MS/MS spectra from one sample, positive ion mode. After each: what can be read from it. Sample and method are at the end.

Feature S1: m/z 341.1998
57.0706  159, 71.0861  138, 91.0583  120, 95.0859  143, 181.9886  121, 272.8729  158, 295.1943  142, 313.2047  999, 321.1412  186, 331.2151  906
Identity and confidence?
Losses from the precursor: CH2O2 to 295.1943. Fragments with one fitting formula: 95.0859 C7H11+, 71.0861 C5H11+. Formula: undetermined. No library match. tR 33.4 min.

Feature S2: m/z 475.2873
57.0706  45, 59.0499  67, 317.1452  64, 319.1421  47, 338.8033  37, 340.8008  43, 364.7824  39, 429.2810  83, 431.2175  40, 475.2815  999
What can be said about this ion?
Formula: undetermined. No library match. tR 33.4 min.

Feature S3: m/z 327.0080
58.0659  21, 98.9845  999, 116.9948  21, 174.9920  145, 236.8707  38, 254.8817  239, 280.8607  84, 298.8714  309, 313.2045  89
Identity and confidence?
Ion formula probably C9H19Cl3O4P+. tR 33.4 min.
Possible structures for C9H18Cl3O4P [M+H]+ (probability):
Tris(1-chloro-2-propyl)phosphate, CC(CCl)OP(=O)(OC(C)CCl)OC(C)CCl: 0.22
something else: 0.78

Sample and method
Source: Bathymodiolus brooksi
MS platform: Q Exactive
Study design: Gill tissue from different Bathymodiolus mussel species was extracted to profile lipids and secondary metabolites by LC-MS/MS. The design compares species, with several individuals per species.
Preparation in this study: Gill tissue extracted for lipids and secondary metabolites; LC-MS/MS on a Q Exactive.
Material: gill tissue
Project: Bathymodiolus comp
Tags: metabolomics
